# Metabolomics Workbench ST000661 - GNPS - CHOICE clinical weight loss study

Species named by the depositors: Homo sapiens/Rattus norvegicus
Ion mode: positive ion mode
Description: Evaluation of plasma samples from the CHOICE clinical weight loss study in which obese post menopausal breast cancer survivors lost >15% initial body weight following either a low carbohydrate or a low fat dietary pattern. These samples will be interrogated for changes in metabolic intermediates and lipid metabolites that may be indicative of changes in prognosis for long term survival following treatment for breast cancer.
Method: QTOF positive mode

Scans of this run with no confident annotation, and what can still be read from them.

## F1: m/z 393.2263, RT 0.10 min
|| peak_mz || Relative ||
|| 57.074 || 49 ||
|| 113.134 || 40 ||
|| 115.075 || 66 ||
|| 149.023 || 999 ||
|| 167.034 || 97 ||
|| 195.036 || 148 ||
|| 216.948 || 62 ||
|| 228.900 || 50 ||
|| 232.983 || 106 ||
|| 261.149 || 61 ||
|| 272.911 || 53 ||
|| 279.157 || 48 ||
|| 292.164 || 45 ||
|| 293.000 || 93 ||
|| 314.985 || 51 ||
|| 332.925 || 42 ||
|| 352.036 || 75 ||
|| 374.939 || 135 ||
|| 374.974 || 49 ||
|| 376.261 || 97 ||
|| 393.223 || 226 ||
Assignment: The ion is C22H33O6+. This scan alone may not settle the call. (p = 0.93).
Annotated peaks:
  393.223 = C22H33O6+ (precursor)
  261.149 = C16H21O3+
  167.034 = C8H7O4+
  149.023 = C8H5O3+
  115.075 = C6H11O2+

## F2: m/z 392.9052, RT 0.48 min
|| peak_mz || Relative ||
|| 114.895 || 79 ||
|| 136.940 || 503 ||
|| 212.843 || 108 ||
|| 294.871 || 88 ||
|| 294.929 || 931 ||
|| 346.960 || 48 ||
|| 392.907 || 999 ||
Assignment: Likely inorganic or metal-containing ion. (p = 0.80)

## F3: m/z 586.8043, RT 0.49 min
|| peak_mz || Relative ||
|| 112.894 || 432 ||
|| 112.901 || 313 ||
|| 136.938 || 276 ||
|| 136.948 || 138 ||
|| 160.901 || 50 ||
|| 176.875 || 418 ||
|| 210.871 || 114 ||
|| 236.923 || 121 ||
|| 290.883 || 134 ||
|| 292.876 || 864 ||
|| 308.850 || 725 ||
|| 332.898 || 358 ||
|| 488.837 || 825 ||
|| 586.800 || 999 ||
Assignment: Likely inorganic or metal-containing ion. (p = 0.80)

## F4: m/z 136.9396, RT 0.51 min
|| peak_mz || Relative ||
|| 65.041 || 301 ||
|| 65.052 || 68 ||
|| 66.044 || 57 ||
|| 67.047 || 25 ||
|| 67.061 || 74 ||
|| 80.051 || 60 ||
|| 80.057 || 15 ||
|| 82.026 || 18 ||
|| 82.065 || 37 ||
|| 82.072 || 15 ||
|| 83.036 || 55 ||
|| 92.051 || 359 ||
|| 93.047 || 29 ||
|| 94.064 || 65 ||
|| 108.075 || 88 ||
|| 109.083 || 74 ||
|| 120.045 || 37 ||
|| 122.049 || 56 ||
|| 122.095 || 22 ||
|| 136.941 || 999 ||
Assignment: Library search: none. No confident formula.

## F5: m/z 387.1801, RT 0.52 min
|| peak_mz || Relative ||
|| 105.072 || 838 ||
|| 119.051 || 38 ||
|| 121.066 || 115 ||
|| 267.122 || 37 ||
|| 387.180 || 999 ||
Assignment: Best ion formula, uncertain: C22H27O6+. This scan alone may not settle the call.

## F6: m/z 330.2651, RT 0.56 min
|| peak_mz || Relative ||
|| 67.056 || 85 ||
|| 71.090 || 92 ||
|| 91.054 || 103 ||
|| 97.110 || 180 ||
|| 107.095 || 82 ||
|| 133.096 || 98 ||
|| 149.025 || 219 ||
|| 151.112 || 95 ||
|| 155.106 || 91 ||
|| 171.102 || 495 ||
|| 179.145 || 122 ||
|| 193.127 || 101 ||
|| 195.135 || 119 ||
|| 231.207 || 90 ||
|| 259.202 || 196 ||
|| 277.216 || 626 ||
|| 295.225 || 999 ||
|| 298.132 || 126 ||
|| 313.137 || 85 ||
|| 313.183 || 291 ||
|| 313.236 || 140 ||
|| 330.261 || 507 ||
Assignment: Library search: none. No confident formula. By mass alone: 171.102 C9H15O3+, 91.054 C7H7+.

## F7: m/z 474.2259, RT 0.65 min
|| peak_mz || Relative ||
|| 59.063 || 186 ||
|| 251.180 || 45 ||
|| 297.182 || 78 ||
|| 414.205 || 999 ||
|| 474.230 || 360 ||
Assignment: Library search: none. Tentative formulas, best first: C27H33NNaO5+ (score 0.12, explains 61%). Mass differences fit C2H4O2 to 414.205.

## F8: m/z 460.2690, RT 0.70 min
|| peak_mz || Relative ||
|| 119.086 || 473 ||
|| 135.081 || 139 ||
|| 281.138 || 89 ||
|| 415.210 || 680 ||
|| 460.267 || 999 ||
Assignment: Best ion formula, uncertain: C26H38NO6+. (p = 0.59).
Annotated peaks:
  460.267 = C26H38NO6+ (precursor)
  281.138 = C15H21O5+
  135.081 = C9H11O+
  119.086 = C9H11+

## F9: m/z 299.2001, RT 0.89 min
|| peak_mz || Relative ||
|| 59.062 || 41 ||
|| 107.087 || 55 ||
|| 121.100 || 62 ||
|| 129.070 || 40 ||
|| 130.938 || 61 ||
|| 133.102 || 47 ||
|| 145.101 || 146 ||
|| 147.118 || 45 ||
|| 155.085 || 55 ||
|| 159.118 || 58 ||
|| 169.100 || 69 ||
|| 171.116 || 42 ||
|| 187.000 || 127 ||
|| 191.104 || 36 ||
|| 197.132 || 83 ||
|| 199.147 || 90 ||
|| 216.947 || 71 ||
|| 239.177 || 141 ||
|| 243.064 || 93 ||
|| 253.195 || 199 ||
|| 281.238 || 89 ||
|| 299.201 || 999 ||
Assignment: Best ion formula, uncertain: C20H27O2+.

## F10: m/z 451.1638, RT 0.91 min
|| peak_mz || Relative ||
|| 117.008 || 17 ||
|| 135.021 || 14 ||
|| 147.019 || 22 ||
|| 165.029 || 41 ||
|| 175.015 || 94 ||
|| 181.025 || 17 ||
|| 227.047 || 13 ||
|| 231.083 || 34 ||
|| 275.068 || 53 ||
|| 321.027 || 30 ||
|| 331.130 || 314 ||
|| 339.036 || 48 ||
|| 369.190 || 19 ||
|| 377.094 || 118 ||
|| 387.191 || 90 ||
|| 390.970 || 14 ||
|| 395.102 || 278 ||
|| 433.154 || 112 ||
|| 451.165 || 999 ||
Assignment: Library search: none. No confident formula. Mass differences fit H2O to 433.154, C4H8 to 395.102.

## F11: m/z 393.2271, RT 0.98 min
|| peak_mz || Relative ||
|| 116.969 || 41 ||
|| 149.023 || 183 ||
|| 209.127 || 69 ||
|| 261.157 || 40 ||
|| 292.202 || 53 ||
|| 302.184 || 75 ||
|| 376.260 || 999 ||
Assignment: Best ion formula, uncertain: C22H33O6+. This spectrum alone may not be enough to confirm it. Much of the strong signal is not assigned to this ion.

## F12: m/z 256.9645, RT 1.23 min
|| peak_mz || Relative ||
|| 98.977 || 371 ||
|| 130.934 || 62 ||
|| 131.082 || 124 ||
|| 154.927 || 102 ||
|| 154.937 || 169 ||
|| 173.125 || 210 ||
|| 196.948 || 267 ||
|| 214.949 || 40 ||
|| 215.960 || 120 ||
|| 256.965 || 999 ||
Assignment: Likely inorganic or metal-containing ion. (p = 0.80)

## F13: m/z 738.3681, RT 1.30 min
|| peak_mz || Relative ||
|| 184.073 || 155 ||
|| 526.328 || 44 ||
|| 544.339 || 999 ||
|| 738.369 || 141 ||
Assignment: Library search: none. Tentative formulas, best first: C30H61NO17P+ (score 0.11, explains 94%); C35H57NNaO14+ (score 0.10, explains 94%).

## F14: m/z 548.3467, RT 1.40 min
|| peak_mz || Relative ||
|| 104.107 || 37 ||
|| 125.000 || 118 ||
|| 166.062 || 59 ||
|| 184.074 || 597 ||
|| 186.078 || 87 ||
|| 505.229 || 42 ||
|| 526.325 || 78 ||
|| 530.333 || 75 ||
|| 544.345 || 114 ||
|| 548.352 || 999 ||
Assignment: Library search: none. Tentative formulas, best first: C31H47N3NaO4+ (score 0.09, explains 57%). By mass alone: 104.107 C5H14NO+.

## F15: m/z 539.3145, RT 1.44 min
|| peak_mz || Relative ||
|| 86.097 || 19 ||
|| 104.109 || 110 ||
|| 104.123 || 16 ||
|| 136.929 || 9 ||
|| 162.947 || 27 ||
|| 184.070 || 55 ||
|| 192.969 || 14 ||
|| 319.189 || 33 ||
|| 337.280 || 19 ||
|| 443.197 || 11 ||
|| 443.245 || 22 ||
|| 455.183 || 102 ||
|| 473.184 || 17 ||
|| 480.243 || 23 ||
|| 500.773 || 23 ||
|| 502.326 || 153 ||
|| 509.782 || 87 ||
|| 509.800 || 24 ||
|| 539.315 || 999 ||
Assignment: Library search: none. No confident formula. Mass differences fit C3H9N to 480.243. By mass alone: 86.097 C5H12N+.

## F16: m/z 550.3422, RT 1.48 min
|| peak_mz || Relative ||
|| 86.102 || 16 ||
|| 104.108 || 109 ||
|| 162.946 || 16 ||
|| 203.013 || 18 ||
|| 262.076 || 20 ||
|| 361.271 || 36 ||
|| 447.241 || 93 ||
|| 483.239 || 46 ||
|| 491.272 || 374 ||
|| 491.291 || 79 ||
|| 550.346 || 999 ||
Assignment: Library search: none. Tentative formulas, best first: C27H54NO6P2+ (score 0.38, explains 73%). By mass alone: 104.108 C5H14NO+. Commonly read as 104.108 (choline), though other structures fit.

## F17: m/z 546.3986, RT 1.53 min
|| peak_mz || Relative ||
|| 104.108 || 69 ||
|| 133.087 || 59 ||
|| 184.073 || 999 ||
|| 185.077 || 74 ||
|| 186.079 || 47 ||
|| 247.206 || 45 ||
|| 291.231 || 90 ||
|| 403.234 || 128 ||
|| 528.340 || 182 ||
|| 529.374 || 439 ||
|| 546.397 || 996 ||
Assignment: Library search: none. No confident formula. By mass alone: 133.087 C6H13O3+, 104.108 C5H14NO+.

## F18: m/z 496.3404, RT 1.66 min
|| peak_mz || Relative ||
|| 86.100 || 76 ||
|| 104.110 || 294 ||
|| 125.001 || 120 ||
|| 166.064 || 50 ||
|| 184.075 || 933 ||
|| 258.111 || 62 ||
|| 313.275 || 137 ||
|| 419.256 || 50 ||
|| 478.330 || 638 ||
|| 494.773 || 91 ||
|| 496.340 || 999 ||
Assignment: The ion is C24H51NO7P+. Possibly formed in the source.

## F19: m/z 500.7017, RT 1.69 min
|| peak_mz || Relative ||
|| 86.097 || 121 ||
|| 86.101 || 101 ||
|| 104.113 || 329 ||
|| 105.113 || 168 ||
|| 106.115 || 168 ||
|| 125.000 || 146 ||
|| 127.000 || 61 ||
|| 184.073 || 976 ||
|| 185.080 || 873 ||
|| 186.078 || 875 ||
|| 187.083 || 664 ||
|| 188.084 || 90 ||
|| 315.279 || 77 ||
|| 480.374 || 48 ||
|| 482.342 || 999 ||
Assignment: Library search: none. No confident formula. By mass alone: 105.113 C3H13N4+, 86.097 C5H12N+.

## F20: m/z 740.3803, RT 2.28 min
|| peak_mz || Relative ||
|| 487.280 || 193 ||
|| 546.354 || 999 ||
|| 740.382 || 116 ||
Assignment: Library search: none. Tentative formulas, best first: C44H54NO9+ (score 0.20, explains 86%).

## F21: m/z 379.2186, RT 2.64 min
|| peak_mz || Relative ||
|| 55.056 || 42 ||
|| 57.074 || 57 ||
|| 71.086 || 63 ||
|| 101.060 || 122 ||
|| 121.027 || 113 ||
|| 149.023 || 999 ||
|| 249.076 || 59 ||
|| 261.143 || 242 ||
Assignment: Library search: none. No confident formula. By mass alone: 101.060 C5H9O2+, 71.086 C5H11+.

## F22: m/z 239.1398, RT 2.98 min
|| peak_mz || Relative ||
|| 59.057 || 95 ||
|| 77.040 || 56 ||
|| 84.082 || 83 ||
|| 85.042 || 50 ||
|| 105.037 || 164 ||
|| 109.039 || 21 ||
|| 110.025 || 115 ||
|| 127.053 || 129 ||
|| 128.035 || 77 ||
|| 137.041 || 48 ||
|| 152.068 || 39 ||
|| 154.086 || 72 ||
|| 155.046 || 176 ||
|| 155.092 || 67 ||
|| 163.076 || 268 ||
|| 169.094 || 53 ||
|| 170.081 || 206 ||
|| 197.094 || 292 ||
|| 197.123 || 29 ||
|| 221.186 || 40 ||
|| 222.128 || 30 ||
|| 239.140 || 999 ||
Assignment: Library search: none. No confident formula. Mass differences fit C3H6 to 197.094. By mass alone: 109.039 C5H5N2O+, 84.082 C5H10N+. Commonly read as 84.082 (lysine or pipecolate immonium), though other structures fit.
